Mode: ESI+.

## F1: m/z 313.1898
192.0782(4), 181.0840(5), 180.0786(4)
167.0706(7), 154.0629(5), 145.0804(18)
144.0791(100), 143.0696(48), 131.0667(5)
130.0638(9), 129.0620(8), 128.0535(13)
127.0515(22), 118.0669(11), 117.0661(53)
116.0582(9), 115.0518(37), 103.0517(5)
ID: Tentative composition C19H25N2O2+. Some main peaks are unassigned, so the spectrum may be mixed. Retention 864 s.

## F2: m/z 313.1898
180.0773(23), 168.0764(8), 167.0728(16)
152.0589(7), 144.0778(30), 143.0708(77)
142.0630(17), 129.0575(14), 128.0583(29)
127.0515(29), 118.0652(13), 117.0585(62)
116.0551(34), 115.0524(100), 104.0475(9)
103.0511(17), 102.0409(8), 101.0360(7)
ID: Tentative composition C19H25N2O2+. Some main peaks are unassigned, so the spectrum may be mixed. Retention 864 s.

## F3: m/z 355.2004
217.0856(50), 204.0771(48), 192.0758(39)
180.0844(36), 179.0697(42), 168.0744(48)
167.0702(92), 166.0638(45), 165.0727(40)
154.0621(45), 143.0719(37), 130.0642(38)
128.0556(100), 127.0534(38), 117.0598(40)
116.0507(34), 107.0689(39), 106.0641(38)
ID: Small ions: 167.0702 C9H11O3+, 130.0642 C9H8N+, 127.0534 C10H7+. Often a marker: 130.0642 (indole methylene); isomers are possible. Formula: undetermined. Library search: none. Retention 865 s.

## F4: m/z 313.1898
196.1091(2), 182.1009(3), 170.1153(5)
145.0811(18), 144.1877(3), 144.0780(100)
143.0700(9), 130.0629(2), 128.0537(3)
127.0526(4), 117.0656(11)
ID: Tentative composition C19H25N2O2+. Some main peaks are unassigned, so the spectrum may be mixed. Retention 869 s.

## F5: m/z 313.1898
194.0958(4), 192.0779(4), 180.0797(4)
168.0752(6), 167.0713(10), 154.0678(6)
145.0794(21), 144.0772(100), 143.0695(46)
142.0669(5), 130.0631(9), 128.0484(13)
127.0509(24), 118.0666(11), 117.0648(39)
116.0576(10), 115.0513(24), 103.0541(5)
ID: Tentative composition C19H25N2O2+. Some main peaks are unassigned, so the spectrum may be mixed. Retention 869 s.

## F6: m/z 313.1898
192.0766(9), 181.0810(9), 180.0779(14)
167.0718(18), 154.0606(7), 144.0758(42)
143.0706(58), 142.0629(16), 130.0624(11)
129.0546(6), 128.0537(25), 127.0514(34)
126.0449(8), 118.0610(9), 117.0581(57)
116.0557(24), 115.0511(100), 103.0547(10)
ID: Tentative composition C19H25N2O2+. Retention 869 s.

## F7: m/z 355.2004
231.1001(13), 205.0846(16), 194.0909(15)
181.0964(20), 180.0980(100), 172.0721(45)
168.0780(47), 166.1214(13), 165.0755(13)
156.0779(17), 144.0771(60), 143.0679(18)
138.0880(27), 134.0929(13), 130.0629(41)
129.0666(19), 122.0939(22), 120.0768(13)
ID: Small ions: 165.0755 C6H13O5+. Formula: undetermined. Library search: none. Retention 870 s.

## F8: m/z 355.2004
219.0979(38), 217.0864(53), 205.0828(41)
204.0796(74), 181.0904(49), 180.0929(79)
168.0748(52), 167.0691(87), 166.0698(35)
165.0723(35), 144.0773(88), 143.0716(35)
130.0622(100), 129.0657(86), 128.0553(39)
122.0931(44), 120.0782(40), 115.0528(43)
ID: Small ions: 129.0657 C5H9N2O2+. Formula: undetermined. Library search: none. Retention 870 s.

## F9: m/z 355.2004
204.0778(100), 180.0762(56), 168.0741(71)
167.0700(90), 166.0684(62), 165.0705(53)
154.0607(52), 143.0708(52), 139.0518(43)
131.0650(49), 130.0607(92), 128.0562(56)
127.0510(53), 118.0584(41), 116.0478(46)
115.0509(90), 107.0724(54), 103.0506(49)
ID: Small ions: 167.0700 C9H11O3+, 154.0607 C6H8N3O2+. Formula: undetermined. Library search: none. Retention 870 s.

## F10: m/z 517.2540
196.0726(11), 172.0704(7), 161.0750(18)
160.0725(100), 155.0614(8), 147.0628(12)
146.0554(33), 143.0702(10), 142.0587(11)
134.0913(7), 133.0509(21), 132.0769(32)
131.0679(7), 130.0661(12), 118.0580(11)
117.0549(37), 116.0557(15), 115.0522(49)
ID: Small ions: 143.0702 C7H11O3+. Formula: undetermined. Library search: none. Retention 871 s.

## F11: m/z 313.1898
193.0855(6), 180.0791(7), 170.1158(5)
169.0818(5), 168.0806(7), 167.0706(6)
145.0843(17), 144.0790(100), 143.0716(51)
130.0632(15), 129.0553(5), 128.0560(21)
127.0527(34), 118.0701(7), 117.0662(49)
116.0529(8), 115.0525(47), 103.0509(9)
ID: Tentative composition C19H25N2O2+. Some main peaks are unassigned, so the spectrum may be mixed. Retention 874 s.

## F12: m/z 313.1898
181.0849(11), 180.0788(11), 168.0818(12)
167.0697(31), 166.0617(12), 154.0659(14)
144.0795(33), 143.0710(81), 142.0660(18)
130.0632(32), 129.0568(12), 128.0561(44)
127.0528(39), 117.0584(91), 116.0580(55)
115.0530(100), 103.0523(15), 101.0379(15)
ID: Tentative composition C19H25N2O2+. Retention 874 s.

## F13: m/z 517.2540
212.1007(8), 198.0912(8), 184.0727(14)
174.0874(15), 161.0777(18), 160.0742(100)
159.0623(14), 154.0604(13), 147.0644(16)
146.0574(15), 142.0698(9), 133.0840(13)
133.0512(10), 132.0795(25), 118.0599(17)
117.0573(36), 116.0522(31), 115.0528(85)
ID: Small ions: 154.0604 C6H8N3O2+. Formula: undetermined. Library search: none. Retention 875 s.

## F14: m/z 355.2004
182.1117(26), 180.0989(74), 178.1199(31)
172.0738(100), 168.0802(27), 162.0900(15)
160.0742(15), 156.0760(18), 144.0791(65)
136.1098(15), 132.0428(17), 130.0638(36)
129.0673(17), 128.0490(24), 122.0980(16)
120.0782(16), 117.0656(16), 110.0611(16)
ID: Small ions: 128.0490 C9H6N+, 117.0656 C4H9N2O2+. Formula: undetermined. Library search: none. Retention 876 s.

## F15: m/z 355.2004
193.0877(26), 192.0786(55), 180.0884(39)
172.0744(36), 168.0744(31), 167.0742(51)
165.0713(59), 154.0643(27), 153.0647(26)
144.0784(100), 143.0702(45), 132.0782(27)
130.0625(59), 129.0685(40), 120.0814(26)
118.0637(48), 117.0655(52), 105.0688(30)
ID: Small ions: 143.0702 C7H11O3+, 117.0655 C4H9N2O2+. Formula: undetermined. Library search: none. Retention 876 s.

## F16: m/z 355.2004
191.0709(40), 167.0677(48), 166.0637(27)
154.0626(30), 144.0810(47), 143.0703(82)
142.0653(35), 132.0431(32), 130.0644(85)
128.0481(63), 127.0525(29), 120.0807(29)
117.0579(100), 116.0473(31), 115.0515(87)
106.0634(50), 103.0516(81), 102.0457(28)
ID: Small ions: 143.0703 C7H11O3+, 130.0644 C9H8N+, 120.0807 C8H10N+. Often a marker: 130.0644 (indole methylene), 120.0807 (phenylalanine immonium); isomers are possible. Formula: undetermined. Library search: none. Retention 876 s.

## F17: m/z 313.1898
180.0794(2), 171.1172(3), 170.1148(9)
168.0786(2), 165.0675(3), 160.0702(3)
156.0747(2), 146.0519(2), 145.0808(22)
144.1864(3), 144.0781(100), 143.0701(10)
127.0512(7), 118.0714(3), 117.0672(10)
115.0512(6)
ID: Tentative composition C19H25N2O2+. A better scan would help confirm this. Some main peaks are unassigned, so the spectrum may be mixed. Retention 879 s.

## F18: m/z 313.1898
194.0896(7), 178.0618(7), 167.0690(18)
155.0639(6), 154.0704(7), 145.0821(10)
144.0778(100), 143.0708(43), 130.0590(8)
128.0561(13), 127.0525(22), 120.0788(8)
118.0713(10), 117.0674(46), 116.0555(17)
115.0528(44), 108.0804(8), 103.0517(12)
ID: Tentative composition C19H25N2O2+. Some main peaks are unassigned, so the spectrum may be mixed. Retention 879 s.

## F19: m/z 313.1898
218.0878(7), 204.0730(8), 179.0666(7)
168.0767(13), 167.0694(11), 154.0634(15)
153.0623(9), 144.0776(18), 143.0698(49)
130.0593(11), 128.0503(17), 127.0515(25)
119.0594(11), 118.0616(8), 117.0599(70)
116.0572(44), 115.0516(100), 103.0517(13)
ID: Tentative composition C19H25N2O2+. A better scan would help confirm this. Retention 879 s.

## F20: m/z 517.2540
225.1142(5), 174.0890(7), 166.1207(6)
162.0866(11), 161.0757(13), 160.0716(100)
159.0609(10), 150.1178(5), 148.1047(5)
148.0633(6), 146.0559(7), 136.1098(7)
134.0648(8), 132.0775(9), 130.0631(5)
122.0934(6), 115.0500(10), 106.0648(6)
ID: Small ions: 115.0500 C4H7N2O2+, 106.0648 C7H8N+. Formula: undetermined. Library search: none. Retention 880 s.

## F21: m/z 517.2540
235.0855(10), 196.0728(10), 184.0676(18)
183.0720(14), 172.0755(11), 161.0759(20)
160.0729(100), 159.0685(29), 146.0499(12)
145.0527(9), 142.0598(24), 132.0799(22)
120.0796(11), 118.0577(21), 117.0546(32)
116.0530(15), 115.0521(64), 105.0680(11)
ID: Small ions: 132.0799 C9H10N+, 117.0546 C5H9O3+. Formula: undetermined. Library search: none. Retention 880 s.

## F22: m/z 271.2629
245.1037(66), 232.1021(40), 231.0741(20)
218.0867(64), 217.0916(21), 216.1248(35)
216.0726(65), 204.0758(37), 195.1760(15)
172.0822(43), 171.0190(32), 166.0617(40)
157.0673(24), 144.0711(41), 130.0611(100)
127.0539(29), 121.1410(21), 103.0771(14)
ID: Formula: undetermined. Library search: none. Retention 881 s.

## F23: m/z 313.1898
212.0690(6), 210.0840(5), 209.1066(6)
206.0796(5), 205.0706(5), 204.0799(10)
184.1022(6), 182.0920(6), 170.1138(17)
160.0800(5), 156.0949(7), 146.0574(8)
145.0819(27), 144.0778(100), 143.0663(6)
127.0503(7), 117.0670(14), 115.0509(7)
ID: Tentative composition C19H25N2O2+. A better scan would help confirm this. Some main peaks are unassigned, so the spectrum may be mixed. Retention 884 s.

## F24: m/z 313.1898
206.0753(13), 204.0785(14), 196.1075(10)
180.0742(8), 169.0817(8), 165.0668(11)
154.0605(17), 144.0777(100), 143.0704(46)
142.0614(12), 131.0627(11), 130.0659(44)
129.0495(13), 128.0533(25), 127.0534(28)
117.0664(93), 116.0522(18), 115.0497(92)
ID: Tentative composition C19H25N2O2+. Some main peaks are unassigned, so the spectrum may be mixed. Retention 884 s.

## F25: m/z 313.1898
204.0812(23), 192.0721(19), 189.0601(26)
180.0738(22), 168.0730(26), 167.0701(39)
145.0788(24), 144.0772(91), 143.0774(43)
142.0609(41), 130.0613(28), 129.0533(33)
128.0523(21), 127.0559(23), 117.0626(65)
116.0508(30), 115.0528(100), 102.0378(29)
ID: Tentative composition C19H25N2O2+. A better scan would help confirm this. Some main peaks are unassigned, so the spectrum may be mixed. Retention 884 s.

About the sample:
Organism: Mostuea brunonis
Acquired on: Agilent 6530 QTOF
Preparation in this study: Stem alkaloid extract analysed on an Agilent 6530 QTOF.
Material: stem
Method: Agilent 6530 QTOF
Extract: alkaloid extract
Data set: Mostuea brunonis stem alkaloid extract
Tags: Alkaloid, sarpagane, Gelsemiaceae
Repository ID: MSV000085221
